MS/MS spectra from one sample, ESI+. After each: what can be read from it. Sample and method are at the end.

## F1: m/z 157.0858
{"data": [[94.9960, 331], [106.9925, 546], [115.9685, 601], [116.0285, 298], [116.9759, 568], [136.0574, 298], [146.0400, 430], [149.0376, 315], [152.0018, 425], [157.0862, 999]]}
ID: Best ion formula, uncertain: C8H13O3+. This scan alone may not settle the call. Some main peaks are unassigned, so the spectrum may be mixed. Eluted at 1.6 min.

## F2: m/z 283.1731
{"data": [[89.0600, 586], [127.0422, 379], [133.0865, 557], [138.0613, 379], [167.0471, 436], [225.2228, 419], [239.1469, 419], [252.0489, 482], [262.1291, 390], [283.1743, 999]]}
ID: Best ion formula, uncertain: C12H27O7+. This scan alone may not settle the call. Eluted at 2.3 min.

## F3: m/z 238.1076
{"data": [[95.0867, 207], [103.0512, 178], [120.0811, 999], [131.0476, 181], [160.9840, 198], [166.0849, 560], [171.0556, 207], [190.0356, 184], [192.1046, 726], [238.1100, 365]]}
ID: Composition C12H16NO4+; not identified further. Eluted at 2.9 min.

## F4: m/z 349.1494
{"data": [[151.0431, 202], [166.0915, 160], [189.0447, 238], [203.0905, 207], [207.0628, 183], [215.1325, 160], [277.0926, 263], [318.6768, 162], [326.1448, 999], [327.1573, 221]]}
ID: Best ion formula, uncertain: C15H25O9+. This scan alone may not settle the call. Some main peaks are unassigned, so the spectrum may be mixed. Eluted at 2.9 min.

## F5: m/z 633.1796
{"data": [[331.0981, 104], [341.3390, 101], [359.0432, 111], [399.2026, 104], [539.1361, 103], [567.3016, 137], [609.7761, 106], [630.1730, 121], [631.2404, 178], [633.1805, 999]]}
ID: Best ion formula, uncertain: C28H34NaO15+. Eluted at 3.2 min.

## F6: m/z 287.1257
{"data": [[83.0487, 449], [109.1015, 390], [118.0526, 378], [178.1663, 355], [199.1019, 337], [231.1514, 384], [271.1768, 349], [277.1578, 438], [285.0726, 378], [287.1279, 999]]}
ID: Best ion formula, uncertain: C15H20NaO4+. This ion alone may not settle the call. Some main peaks are unassigned, so the spectrum may be mixed. Eluted at 3.6 min.

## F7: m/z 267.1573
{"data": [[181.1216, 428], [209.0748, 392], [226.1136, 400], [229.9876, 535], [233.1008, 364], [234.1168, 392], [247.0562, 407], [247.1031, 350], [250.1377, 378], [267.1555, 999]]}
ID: Best ion formula, uncertain: C15H23O4+. This scan alone may not settle the call. Some main peaks are unassigned, so the spectrum may be mixed. Eluted at 3.8 min.

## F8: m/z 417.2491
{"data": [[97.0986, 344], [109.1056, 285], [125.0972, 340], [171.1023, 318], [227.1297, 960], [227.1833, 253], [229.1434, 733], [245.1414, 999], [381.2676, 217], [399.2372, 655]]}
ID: Best ion formula, uncertain: C21H37O8+. Some main peaks are unassigned, so the spectrum may be mixed. Eluted at 4.7 min.

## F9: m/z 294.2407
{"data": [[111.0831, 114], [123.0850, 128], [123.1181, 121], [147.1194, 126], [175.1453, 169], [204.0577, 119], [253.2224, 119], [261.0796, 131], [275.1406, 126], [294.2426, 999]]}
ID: Best ion formula, uncertain: C16H33NNaO2+. This ion alone may not settle the call. Eluted at 4.9 min.

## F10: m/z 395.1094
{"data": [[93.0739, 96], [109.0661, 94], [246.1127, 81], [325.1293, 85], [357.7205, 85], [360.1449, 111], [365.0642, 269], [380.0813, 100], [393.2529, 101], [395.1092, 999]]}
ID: Best ion formula, uncertain: C20H20NaO7+. Eluted at 5.1 min.

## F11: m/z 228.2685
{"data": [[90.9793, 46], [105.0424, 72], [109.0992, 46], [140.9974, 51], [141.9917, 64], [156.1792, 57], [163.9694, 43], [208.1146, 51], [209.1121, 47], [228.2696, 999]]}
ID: Best ion formula, uncertain: C15H34N+. Eluted at 5.5 min.

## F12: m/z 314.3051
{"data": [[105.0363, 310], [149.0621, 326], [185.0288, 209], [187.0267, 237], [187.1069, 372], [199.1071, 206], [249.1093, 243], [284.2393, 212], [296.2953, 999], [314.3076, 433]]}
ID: Best ion formula, uncertain: C19H40NO2+. Some main peaks are unassigned, so the spectrum may be mixed. Eluted at 5.8 min.

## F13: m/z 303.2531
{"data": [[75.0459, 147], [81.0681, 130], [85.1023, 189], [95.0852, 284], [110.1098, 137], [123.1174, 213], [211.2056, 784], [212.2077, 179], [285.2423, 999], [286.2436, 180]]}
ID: A weak lead: MG 14:0, C17H34O4, [M+H]+. Estimated probability 0.57. Eluted at 6.6 min.
Peak formulas, by exact mass: 285.2423: C17H33O3+ loss of H2O | 211.2056: C14H27O+ loss of C3H8O3 | 123.1174: C9H15+ | 95.0852: C7H11+ | 85.1023: C6H13+ | 81.0681: C6H9+

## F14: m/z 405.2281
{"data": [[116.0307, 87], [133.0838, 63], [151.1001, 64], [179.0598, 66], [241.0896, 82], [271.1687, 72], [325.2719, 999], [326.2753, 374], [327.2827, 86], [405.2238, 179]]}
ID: C18H38NaO6S+; most likely C18H38O6S as [M+Na]+. No structure assigned. This ion alone may not settle the call. Estimated probability 0.72. Eluted at 6.7 min.
Peak formulas, by exact mass: 405.2238: C18H38NaO6S+ precursor | 325.2719: C18H38NaO3+ loss of SO3

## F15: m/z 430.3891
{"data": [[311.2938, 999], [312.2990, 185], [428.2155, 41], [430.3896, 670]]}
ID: [M]+ of C25H52NO4; a weak lead is bis(2-hydroxyethyl)-methyl-(2-octadecanoyloxyethyl)azanium, CCCCCCCCCCCCCCCCCC(=O)OCC[N+](C)(CCO)CCO or something close to it. Estimated probability 0.60. Eluted at 6.7 min.
Candidates, with the chance of each: bis(2-hydroxyethyl)-methyl-(2-octadecanoyloxyethyl)azanium, CCCCCCCCCCCCCCCCCC(=O)OCC[N+](C)(CCO)CCO as [M]+ (0.60) | 2-(2-prop-2-enoxyethoxy)ethyl octadecanoate, C=CCOCCOCCOC(=O)CCCCCCCCCCCCCCCCC as [M+NH4]+ (0.04) | 2-[2-[2-(methylamino)ethoxy]ethoxy]ethyl octadecanoate, CCCCCCCCCCCCCCCCCC(=O)OCCOCCOCCNC as [M+H]+ (0.03) | other (0.33)
Peak formulas, by exact mass: 430.3896: C25H52NO4+ precursor | 311.2938: C20H39O2+

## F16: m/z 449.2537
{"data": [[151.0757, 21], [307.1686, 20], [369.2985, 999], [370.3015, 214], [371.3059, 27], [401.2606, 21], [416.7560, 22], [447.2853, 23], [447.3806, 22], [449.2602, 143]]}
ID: [M+Na]+ of C20H42O7S; probably 2-[2-(2-tetradecoxyethoxy)ethoxy]ethyl hydrogen sulfate, CCCCCCCCCCCCCCOCCOCCOCCOS(=O)(=O)O or a near isomer. Class: Organic sulfuric acids and derivatives. Estimated probability 0.76. Eluted at 6.7 min.
Candidates for C20H42O7S [M+Na]+, with the chance of each: 2-[2-(2-tetradecoxyethoxy)ethoxy]ethyl hydrogen sulfate, CCCCCCCCCCCCCCOCCOCCOCCOS(=O)(=O)O (0.76) | other (0.24)
Peak formulas, by exact mass: 369.2985: C20H42NaO4+ loss of SO3

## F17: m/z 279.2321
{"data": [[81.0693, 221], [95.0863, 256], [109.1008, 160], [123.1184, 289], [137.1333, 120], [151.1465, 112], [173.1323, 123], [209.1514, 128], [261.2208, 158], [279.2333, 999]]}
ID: Composition C18H31O2+; not identified further. Class: Fatty Acyls. Estimated probability 1.00. Eluted at 7.1 min.
Peak formulas, by exact mass: 279.2333: C18H31O2+ precursor | 261.2208: C18H29O+ loss of H2O | 209.1514: C13H21O2+ loss of C5H10 | 151.1465: C11H19+ | 137.1333: C10H17+ | 123.1184: C9H15+ | 109.1008: C8H13+ | 95.0863: C7H11+ | 81.0693: C6H9+

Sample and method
Sample origin: Homo sapiens
Instrument: maXis
Study design: Molecular traces left on hands and phones were sampled from volunteers, repeated 4 months after a first collection. The study asks how stable personal skin and lifestyle chemistry is on hands and phones over time.
Method: maXis Impact, ESI positive
Material: hand skin swab
Extract: ethanol-water (1:1)
Time: 4 months after first collection (Time2)
Title: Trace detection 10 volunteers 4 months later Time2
